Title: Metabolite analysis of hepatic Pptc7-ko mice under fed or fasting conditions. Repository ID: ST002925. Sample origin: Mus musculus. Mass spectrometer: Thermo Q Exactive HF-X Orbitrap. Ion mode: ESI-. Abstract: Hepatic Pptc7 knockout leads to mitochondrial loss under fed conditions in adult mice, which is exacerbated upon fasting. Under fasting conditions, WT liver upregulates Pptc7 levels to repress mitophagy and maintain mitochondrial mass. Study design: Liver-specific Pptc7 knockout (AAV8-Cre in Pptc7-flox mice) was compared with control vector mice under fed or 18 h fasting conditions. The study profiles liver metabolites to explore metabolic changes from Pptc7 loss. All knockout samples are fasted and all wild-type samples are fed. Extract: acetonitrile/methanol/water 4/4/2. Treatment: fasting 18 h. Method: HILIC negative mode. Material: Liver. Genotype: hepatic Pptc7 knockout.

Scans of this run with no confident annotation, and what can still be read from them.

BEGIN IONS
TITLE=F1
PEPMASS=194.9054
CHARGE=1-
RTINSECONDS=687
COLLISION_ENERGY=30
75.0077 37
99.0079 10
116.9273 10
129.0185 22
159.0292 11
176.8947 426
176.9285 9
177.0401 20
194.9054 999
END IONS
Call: Reads as inorganic or metal-containing ion. This scan alone may not settle the call. Confidence 0.78.

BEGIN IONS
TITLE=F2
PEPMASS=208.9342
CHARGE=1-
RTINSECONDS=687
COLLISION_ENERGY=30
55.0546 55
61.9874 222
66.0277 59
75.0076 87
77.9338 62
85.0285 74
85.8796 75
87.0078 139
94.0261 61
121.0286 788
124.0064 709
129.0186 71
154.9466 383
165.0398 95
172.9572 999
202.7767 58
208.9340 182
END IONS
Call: Reads as metal adduct ion. Confidence 0.69.

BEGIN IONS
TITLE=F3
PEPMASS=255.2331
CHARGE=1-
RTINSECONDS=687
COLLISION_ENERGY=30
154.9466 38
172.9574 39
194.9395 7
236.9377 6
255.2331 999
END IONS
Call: Best ion formula, uncertain: C16H31O2-.

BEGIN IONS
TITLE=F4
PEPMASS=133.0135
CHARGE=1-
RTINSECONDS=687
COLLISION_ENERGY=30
71.0129 343 C3H3O2-
72.9922 64 C2HO3-
89.0235 75 C3H5O3-
115.0028 999 C4H3O4-
133.0134 477 precursor
END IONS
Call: [M-H]- of C4H6O5; probably Malic acid, O=C(O)CC(O)C(=O)O or a near isomer. Confidence 0.82.
Possible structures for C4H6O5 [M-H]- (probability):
  36% Malic acid, O=C(O)CC(O)C(=O)O
  9% 2,3-dihydroxy-4-oxobutanoic acid, O=CC(O)C(O)C(=O)O
  8% 2,4,4-trihydroxybut-3-enoic acid, O=C(O)C(O)C=C(O)O
  4% 3,4,4-trihydroxybut-2-enoic acid, O=C(O)C=C(O)C(O)O
  43% not listed

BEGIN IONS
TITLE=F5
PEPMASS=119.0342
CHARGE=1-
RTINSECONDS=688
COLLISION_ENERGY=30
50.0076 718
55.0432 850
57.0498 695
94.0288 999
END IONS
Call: Best ion formula, uncertain: C4H7O4-. Another ion of the same compound would help confirm this. Much of the strong signal is not assigned to this ion.

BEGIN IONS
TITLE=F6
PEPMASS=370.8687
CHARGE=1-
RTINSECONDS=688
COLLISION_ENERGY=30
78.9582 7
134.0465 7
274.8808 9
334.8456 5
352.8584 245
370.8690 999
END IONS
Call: Reads as inorganic or metal-containing ion. Confidence 0.80.

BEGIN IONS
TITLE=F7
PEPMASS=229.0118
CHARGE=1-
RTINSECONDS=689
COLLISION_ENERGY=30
71.0128 23
78.9580 812 O3P-
96.0081 34
96.9686 999 H2O4P-
113.0347 571
115.0028 139 C4H3O4-
138.9793 240 C2H4O5P-
168.0295 63
185.0563 34
211.0010 270 C5H8O7P-
229.0118 145 precursor
END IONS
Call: [M-H]- of C5H11O8P; best candidate, uncertain: Ribose-5-phosphate, O=CC(O)C(O)C(O)COP(=O)(O)O. Confidence 0.56.
Possible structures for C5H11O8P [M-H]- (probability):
  56% Ribose-5-phosphate, O=CC(O)C(O)C(O)COP(=O)(O)O
  8% Ribose 5-phosphate, O=P(O)(O)OCC1OC(O)C(O)C1O
  36% not listed

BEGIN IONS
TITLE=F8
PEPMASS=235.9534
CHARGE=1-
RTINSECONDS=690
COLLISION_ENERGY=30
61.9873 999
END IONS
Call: Reads as inorganic or metal-containing ion. This scan alone may not settle the call. Confidence 0.78.

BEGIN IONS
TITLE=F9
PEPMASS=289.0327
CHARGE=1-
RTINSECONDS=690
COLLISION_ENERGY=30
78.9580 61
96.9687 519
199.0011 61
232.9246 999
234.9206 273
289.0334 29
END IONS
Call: Ion formula C7H14O10P-; adduct and structure open. Another ion of the same compound would help confirm this. Much of the strong signal is not assigned to this ion. The spectrum may be mixed.

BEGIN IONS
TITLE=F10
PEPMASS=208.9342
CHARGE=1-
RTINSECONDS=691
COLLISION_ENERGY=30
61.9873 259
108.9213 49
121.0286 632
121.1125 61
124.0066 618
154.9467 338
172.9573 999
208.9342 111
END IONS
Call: Reads as metal adduct ion. Confidence 0.69.

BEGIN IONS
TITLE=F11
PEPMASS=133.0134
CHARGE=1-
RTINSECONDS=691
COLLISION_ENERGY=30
71.0128 282 C3H3O2-
72.9921 58 C2HO3-
83.9111 22
89.0235 72 C3H5O3-
115.0027 999 C4H3O4-
133.0134 441 precursor
END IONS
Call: [M-H]- of C4H6O5; probably Malic acid, O=C(O)CC(O)C(=O)O or a near isomer. Confidence 0.82.
Possible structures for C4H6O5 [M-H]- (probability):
  36% Malic acid, O=C(O)CC(O)C(=O)O
  9% 2,3-dihydroxy-4-oxobutanoic acid, O=CC(O)C(O)C(=O)O
  8% 2,4,4-trihydroxybut-3-enoic acid, O=C(O)C(O)C=C(O)O
  4% 3,4,4-trihydroxybut-2-enoic acid, O=C(O)C=C(O)C(O)O
  43% not listed

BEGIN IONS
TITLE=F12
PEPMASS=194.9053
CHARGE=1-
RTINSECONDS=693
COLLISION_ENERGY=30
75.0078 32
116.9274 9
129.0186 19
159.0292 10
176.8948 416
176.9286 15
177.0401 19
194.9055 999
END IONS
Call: Reads as inorganic or metal-containing ion. This scan alone may not settle the call. Confidence 0.78.

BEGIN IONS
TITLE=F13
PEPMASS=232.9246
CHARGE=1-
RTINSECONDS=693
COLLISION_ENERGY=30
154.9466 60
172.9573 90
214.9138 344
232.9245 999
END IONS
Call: Reads as inorganic or metal-containing ion. Confidence 0.80.

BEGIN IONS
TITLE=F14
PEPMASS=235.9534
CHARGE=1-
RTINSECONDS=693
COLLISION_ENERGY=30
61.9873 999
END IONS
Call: Reads as inorganic or metal-containing ion. This scan alone may not settle the call. Confidence 0.78.

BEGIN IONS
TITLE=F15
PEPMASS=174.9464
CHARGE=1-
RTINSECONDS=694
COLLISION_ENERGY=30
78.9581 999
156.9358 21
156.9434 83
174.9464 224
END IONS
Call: Reads as inorganic or metal-containing ion. Confidence 0.80.

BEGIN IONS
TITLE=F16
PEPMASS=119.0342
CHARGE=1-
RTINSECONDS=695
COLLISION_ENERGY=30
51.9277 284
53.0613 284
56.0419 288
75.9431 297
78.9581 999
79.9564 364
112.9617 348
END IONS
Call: Best ion formula, uncertain: C4H7O4-. Another ion of the same compound would help confirm this. Much of the strong signal is not assigned to this ion.
